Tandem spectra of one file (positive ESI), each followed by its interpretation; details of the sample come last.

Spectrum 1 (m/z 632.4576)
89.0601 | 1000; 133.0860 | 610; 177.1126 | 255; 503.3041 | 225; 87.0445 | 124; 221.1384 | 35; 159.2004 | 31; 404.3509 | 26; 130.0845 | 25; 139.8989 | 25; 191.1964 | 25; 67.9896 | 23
[M+NH4]+ of C30H62O12; best candidate, uncertain: CCCCCCCCOCCOCCOCCOCCOCCOCCOCCOCCOCCOCCOCCO. Retention time: 359 s.
Possible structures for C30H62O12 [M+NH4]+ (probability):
  CCCCCCCCOCCOCCOCCOCCOCCOCCOCCOCCOCCOCCOCCO, p=60%
  not listed, p=40%
Peaks:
  87.0445: C4H7O2+
  89.0601: C4H9O2+
  133.0860: C6H13O3+
  177.1126: C8H17O4+

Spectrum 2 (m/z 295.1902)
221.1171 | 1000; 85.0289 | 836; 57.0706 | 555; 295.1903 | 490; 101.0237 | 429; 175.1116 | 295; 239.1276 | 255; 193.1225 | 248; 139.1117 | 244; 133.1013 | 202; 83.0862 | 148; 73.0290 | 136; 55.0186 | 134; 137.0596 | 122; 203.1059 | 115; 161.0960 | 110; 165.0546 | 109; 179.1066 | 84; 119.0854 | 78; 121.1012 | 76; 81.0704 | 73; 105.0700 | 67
C17H27O4+; most likely C17H26O4 as [M+H]+. No structure assigned. Retention time: 360 s.
Peaks:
  55.0186: C3H3O+
  57.0706: C4H9+
  73.0290: C3H5O2+
  81.0704: C6H9+
  83.0862: C6H11+
  85.0289: C4H5O2+
  101.0237: C4H5O3+
  105.0700: C8H9+
  119.0854: C9H11+
  121.1012: C9H13+
  133.1013: C10H13+
  137.0596: C8H9O2+
  139.1117: C9H15O+
  161.0960: C11H13O+
  165.0546: C9H9O3+
  175.1116: C12H15O+
  179.1066: C11H15O2+
  193.1225: C12H17O2+
  221.1171: C13H17O3+ loss of C4H10O
  239.1276: C13H19O4+ loss of C4H8
  295.1903: C17H27O4+ (precursor)

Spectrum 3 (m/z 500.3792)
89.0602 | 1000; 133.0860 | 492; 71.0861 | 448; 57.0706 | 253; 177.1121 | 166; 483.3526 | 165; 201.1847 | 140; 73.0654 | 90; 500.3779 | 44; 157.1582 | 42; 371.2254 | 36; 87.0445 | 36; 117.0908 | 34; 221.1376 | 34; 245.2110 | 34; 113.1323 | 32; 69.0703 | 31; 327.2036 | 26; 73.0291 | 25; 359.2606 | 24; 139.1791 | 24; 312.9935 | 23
[M+NH4]+ of C24H50O9; best candidate, uncertain: CCCCCCCCOCCOCCOCCOCCOCCOCCOCCOCCO. Likely class: Organooxygen compounds. Retention time: 362 s.
Possible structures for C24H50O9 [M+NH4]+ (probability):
  CCCCCCCCOCCOCCOCCOCCOCCOCCOCCOCCO, p=65%
  not listed, p=35%
Peaks:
  57.0706: C4H9+
  71.0861: C5H11+
  73.0654: C4H9O+
  89.0602: C4H9O2+
  133.0860: C6H13O3+
  157.1582: C10H21O+
  177.1121: C8H17O4+
  201.1847: C12H25O2+
  483.3526: C24H51O9+ loss of NH3
  500.3779: C24H54NO9+ (precursor)

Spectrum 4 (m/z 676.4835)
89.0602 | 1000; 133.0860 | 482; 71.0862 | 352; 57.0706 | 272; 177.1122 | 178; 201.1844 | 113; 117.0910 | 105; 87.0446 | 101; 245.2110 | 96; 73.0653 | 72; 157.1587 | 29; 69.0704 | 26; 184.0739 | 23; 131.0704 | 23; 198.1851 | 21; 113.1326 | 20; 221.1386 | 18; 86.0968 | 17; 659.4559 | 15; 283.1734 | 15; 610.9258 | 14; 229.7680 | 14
[M+NH4]+ of C32H66O13; best candidate, uncertain: CCCCCCCCOCCOCCOCCOCCOCCOCCOCCOCCOCCOCCOCCOCCO. Likely class: Organooxygen compounds. Retention time: 365 s.
Possible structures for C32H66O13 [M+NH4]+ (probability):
  CCCCCCCCOCCOCCOCCOCCOCCOCCOCCOCCOCCOCCOCCOCCO, p=64%
  not listed, p=36%
Peaks:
  57.0706: C4H9+
  71.0862: C5H11+
  73.0653: C4H9O+
  87.0446: C4H7O2+
  89.0602: C4H9O2+
  117.0910: C6H13O2+
  133.0860: C6H13O3+
  177.1122: C8H17O4+
  245.2110: C14H29O3+

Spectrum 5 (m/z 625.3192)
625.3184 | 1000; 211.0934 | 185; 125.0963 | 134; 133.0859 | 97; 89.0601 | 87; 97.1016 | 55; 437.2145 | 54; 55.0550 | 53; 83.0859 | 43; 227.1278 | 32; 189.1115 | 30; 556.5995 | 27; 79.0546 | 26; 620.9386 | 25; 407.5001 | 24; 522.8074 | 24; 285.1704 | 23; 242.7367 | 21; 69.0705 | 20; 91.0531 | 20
Low-mass fragments fit 97.1016 C7H13+, 89.0601 C4H9O2+, 83.0859 C6H11+, 79.0546 C6H7+, 69.0705 C5H9+, 55.0550 C4H7+. Often a marker: 89.0601 (polyethylene glycol unit); isomers are possible. Retention time: 367 s.

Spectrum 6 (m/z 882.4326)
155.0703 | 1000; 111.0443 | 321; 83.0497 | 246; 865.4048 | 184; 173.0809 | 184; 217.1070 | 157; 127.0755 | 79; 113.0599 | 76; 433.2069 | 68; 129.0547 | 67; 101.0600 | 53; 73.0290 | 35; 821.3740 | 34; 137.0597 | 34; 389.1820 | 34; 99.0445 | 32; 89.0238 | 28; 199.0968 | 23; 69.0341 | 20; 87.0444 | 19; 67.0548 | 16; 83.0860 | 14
C40H68NO20+; most likely C40H64O20 as [M+NH4]+. No structure assigned. Retention time: 377 s.
Peaks:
  83.0497: C5H7O+
  101.0600: C5H9O2+
  111.0443: C6H7O2+
  113.0599: C6H9O2+
  127.0755: C7H11O2+
  129.0547: C6H9O3+
  155.0703: C8H11O3+
  173.0809: C8H13O4+
  217.1070: C10H17O5+
  433.2069: C20H33O10+
  865.4048: C40H65O20+ loss of NH3

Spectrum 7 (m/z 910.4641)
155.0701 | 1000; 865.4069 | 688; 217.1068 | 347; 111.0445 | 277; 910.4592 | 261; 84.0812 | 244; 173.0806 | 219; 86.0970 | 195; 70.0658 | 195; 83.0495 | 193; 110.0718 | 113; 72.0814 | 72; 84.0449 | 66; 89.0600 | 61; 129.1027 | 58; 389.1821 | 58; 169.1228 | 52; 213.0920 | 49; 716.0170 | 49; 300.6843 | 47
Neutral losses: C2H7N to 865.4069. Low-mass fragments fit 169.1228 C10H17O2+, 129.1027 C6H13N2O+, 111.0445 C6H7O2+, 89.0600 C4H9O2+, 86.0970 C5H12N+, 84.0812 C5H10N+, 84.0449 C4H6NO+, 83.0495 C5H7O+, 72.0814 C4H10N+, 70.0658 C4H8N+. Often a marker: 86.0970 (leucine or isoleucine immonium), 84.0812 (lysine or pipecolate immonium), 70.0658 (proline immonium); isomers are possible. Retention time: 378 s.

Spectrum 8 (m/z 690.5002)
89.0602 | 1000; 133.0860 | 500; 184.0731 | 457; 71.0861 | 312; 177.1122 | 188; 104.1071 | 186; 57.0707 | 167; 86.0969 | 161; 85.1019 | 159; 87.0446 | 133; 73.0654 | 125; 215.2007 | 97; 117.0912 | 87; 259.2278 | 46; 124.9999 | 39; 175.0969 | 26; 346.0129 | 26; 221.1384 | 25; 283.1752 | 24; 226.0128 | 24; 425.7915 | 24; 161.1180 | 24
Low-mass fragments fit 104.1071 C5H14NO+, 89.0602 C4H9O2+, 87.0446 C4H7O2+, 86.0969 C5H12N+, 85.1019 C6H13+, 73.0654 C4H9O+, 71.0861 C5H11+, 57.0707 C4H9+. Often a marker: 104.1071 (choline), 89.0602 (polyethylene glycol unit); isomers are possible. Retention time: 384 s.

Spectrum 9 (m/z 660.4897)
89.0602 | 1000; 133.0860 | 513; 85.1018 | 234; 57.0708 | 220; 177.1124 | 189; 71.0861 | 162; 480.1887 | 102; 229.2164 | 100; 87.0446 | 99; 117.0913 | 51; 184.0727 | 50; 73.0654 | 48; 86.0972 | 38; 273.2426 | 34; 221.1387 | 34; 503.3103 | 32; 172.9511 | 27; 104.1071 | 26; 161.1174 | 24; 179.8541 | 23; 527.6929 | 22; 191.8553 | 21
[M+NH4]+ of C32H66O12; a weak lead is CCCCCCCCCCOCCOCCOCCOCCOCCOCCOCCOCCOCCOCCOCCO or something close to it. Retention time: 404 s.
Possible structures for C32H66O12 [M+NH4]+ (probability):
  CCCCCCCCCCOCCOCCOCCOCCOCCOCCOCCOCCOCCOCCOCCO, p=60%
  not listed, p=40%
Peaks:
  57.0708: C4H9+
  71.0861: C5H11+
  73.0654: C4H9O+
  85.1018: C6H13+
  87.0446: C4H7O2+
  89.0602: C4H9O2+
  117.0913: C6H13O2+
  133.0860: C6H13O3+
  177.1124: C8H17O4+
  229.2164: C14H29O2+

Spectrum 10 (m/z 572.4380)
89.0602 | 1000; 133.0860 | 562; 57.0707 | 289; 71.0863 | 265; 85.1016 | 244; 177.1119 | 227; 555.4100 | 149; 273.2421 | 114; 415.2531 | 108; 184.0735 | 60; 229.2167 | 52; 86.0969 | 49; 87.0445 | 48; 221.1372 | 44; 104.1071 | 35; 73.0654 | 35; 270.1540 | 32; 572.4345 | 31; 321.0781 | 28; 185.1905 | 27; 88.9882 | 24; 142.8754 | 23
[M+NH4]+ of C28H58O10; a weak lead is CCCCCCCCCCOCCOCCOCCOCCOCCOCCOCCOCCOCCO or something close to it. Likely class: Organooxygen compounds. Retention time: 405 s.
Possible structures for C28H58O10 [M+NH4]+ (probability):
  CCCCCCCCCCOCCOCCOCCOCCOCCOCCOCCOCCOCCO, p=52%
  CC(C)CCCCCCCOCCOCCOCCOCCOCCOCCOCCOCCOCCO, p=4%
  not listed, p=44%
Peaks:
  57.0707: C4H9+
  71.0863: C5H11+
  85.1016: C6H13+
  87.0445: C4H7O2+
  89.0602: C4H9O2+
  133.0860: C6H13O3+
  177.1119: C8H17O4+
  229.2167: C14H29O2+
  273.2421: C16H33O3+
  415.2531: C18H39O10+
  555.4100: C28H59O10+ loss of NH3
  572.4345: C28H62NO10+ (precursor)

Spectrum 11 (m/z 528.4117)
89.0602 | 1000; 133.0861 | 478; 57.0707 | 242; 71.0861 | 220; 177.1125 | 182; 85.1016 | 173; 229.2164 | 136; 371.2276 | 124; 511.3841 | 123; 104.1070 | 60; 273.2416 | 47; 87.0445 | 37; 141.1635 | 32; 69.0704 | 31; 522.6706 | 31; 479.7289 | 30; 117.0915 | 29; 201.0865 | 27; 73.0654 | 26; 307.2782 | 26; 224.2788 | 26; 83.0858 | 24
[M+NH4]+ of C26H54O9; probably CCCCCCCCCCOCCOCCOCCOCCOCCOCCOCCOCCO or a near isomer. Retention time: 405 s.
Possible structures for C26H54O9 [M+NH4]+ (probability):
  CCCCCCCCCCOCCOCCOCCOCCOCCOCCOCCOCCO, p=71%
  not listed, p=29%
Peaks:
  57.0707: C4H9+
  71.0861: C5H11+
  85.1016: C6H13+
  89.0602: C4H9O2+
  133.0861: C6H13O3+
  177.1125: C8H17O4+
  229.2164: C14H29O2+
  371.2276: C16H35O9+
  511.3841: C26H55O9+ loss of NH3

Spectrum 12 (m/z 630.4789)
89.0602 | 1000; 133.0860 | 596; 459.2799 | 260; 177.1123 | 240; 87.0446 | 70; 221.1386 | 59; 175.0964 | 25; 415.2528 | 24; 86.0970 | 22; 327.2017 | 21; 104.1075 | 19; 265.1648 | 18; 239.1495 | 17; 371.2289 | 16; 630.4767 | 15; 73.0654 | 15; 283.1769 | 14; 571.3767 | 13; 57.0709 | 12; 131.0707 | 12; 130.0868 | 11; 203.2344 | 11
[M+NH4]+ of C31H64O11; a weak lead is CCCCCCCCCCCOCCOCCOCCOCCOCCOCCOCCOCCOCCOCCO or something close to it. Retention time: 419 s.
Possible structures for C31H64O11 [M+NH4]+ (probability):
  CCCCCCCCCCCOCCOCCOCCOCCOCCOCCOCCOCCOCCOCCO, p=55%
  not listed, p=45%
Peaks:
  87.0446: C4H7O2+
  89.0602: C4H9O2+
  133.0860: C6H13O3+
  177.1123: C8H17O4+
  221.1386: C10H21O5+
  459.2799: C20H43O11+
  630.4767: C31H68NO11+ (precursor)

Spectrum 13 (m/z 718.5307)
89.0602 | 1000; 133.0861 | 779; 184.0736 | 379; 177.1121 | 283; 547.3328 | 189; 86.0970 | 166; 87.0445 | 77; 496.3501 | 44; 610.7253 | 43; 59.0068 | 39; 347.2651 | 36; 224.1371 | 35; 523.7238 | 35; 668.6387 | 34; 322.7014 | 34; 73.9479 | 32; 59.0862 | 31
Low-mass fragments fit 89.0602 C4H9O2+, 87.0445 C4H7O2+, 86.0970 C5H12N+. Often a marker: 89.0602 (polyethylene glycol unit); isomers are possible. Retention time: 420 s.

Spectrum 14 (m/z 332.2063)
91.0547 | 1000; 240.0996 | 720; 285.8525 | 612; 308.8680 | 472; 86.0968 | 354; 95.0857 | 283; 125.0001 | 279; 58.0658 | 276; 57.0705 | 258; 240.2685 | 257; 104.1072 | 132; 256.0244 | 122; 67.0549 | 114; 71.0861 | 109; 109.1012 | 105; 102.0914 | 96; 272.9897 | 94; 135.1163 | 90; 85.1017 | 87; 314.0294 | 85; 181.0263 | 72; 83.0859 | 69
Low-mass fragments fit 109.1012 C8H13+, 104.1072 C5H14NO+, 95.0857 C7H11+, 91.0547 C7H7+, 86.0968 C5H12N+, 85.1017 C6H13+, 83.0859 C6H11+, 71.0861 C5H11+, 67.0549 C5H7+, 58.0658 C3H8N+, 57.0705 C4H9+. Often a marker: 91.0547 (benzyl or tropylium); isomers are possible. Retention time: 424 s.

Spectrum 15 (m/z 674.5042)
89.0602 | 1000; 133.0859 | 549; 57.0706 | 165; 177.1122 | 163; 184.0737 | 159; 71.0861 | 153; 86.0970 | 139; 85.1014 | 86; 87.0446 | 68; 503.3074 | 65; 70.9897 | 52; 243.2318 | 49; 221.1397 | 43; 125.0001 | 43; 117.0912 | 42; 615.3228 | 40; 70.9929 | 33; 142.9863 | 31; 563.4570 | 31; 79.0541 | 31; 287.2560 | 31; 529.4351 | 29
[M+NH4]+ of C33H68O12; a weak lead is CCCCCCCCCCCOCCOCCOCCOCCOCCOCCOCCOCCOCCOCCOCCO or something close to it. Likely class: Organooxygen compounds. Retention time: 424 s.
Possible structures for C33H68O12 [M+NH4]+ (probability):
  CCCCCCCCCCCOCCOCCOCCOCCOCCOCCOCCOCCOCCOCCOCCO, p=63%
  not listed, p=37%
Peaks:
  57.0706: C4H9+
  71.0861: C5H11+
  85.1014: C6H13+
  87.0446: C4H7O2+
  89.0602: C4H9O2+
  117.0912: C6H13O2+
  133.0859: C6H13O3+
  177.1122: C8H17O4+
  184.0737: C9H12O4+•
  221.1397: C10H21O5+
  243.2318: C15H31O2+
  503.3074: C22H47O12+

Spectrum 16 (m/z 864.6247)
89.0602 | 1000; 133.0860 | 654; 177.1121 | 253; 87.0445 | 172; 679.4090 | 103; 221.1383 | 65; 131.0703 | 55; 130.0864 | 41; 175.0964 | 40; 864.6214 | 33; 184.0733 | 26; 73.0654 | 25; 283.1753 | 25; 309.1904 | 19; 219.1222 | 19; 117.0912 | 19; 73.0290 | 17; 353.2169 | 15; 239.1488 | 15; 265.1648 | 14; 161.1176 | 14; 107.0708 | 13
[M+NH4]+ of C42H86O16; a weak lead is CCCCCCCCCCCCOCCOCCOCCOCCOCCOCCOCCOCCOCCOCCOCCOCCOCCOCCOCCO or something close to it. Retention time: 437 s.
Possible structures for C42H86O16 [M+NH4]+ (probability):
  CCCCCCCCCCCCOCCOCCOCCOCCOCCOCCOCCOCCOCCOCCOCCOCCOCCOCCOCCO, p=52%
  not listed, p=48%
Peaks:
  87.0445: C4H7O2+
  89.0602: C4H9O2+
  131.0703: C6H11O3+
  133.0860: C6H13O3+
  177.1121: C8H17O4+
  221.1383: C10H21O5+
  864.6214: C42H90NO16+ (precursor)

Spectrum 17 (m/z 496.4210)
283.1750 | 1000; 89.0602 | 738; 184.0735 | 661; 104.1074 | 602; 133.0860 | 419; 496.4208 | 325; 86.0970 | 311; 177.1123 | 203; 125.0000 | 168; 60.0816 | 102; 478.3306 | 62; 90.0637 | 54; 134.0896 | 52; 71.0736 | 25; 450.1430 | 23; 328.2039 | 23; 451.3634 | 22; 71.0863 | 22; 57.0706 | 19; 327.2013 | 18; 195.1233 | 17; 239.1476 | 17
Low-mass fragments fit 104.1074 C5H14NO+, 89.0602 C4H9O2+, 86.0970 C5H12N+, 60.0816 C3H10N+. Often a marker: 104.1074 (choline), 89.0602 (polyethylene glycol unit); isomers are possible. Retention time: 443 s.

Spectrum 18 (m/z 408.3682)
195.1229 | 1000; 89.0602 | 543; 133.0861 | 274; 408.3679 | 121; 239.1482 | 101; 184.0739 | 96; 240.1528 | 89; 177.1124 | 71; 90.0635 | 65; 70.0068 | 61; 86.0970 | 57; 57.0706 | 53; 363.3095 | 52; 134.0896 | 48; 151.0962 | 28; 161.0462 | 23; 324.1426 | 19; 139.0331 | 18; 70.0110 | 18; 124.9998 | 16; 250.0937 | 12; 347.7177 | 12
C22H50NO5+; most likely C22H46O5 as [M+NH4]+. No structure assigned. Likely class: Organooxygen compounds. Retention time: 443 s.
Possible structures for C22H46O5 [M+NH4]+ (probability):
  2-[2-[2-(2-tetradecoxyethoxy)ethoxy]ethoxy]ethanol, CCCCCCCCCCCCCCOCCOCCOCCOCCO, p=15%
  CCCCCCCCCCCCC(C)OCCOCCOCCOCCO (in silico), p=3%
  not listed, p=82%
Peaks:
  57.0706: C4H9+
  195.1229: C8H19O5+
  408.3679: C22H50NO5+ (precursor)

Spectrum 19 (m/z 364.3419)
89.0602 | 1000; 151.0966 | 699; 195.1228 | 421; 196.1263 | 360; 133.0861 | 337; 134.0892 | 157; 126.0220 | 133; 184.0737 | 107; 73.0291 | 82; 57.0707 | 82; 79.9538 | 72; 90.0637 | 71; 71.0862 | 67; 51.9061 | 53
C20H46NO4+; most likely C20H42O4 as [M+NH4]+. No structure assigned. Retention time: 448 s.
Possible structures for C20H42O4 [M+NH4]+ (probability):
  2-[2-(2-tetradecoxyethoxy)ethoxy]ethanol, CCCCCCCCCCCCCCOCCOCCOCCO, p=30%
  2-[2-(2-tetradecan-2-yloxyethoxy)ethoxy]ethanol, CCCCCCCCCCCCC(C)OCCOCCOCCO, p=5%
  not listed, p=65%
Peaks:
  57.0707: C4H9+
  71.0862: C5H11+
  73.0291: C3H5O2+
  151.0966: C6H15O4+

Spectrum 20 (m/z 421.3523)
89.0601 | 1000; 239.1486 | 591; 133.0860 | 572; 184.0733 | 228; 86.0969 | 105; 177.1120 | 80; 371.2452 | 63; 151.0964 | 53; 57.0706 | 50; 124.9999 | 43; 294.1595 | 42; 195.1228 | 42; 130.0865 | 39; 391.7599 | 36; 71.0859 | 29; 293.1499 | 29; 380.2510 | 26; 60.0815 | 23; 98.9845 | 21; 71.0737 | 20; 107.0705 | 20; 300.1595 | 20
Low-mass fragments fit 89.0601 C4H9O2+, 86.0969 C5H12N+. Often a marker: 89.0601 (polyethylene glycol unit); isomers are possible. Retention time: 463 s.

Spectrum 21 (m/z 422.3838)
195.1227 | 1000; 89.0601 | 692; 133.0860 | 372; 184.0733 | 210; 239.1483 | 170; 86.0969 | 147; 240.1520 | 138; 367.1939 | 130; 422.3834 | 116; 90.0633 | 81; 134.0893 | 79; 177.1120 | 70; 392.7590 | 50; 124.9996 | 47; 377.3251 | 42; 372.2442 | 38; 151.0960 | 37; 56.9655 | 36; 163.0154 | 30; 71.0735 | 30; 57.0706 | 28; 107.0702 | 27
C23H52NO5+; most likely C23H48O5 as [M+NH4]+. No structure assigned. Retention time: 464 s.
Possible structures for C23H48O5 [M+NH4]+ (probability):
  2-[2-[2-(2-pentadecoxyethoxy)ethoxy]ethoxy]ethanol, CCCCCCCCCCCCCCCOCCOCCOCCOCCO, p=48%
  not listed, p=52%
Peaks:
  195.1227: C8H19O5+
  422.3834: C23H52NO5+ (precursor)

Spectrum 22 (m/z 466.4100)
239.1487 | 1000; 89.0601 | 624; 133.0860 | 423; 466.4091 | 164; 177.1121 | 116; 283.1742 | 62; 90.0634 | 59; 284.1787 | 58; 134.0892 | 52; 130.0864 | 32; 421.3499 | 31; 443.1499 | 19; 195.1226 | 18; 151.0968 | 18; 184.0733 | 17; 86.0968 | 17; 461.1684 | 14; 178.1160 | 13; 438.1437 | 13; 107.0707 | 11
C25H56NO6+; most likely C25H52O6 as [M+NH4]+. No structure assigned. Retention time: 465 s.
Possible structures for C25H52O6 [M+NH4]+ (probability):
  CCCCCCCCCCCCCCCOCCOCCOCCOCCOCCO, p=29%
  CCCCCCCCCCCCCC(C)OCCOCCOCCOCCOCCO (in silico), p=6%
  not listed, p=65%
Peaks:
  239.1487: C10H23O6+
  466.4091: C25H56NO6+ (precursor)

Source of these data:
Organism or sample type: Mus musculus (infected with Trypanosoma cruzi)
Acquired on: Q Exactive
Study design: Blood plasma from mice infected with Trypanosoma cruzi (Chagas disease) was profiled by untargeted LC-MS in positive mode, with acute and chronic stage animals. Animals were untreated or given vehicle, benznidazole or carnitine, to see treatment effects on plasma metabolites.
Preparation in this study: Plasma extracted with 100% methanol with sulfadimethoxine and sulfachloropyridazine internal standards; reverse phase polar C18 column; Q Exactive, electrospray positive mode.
Sample: latitude and longitude as deposited: 35.19 N, 97.44 W; treatment: vehicle; material: blood plasma; health: acute Chagas disease; extract: methanol (100%); method: polar C18, positive mode, Q Exactive
Data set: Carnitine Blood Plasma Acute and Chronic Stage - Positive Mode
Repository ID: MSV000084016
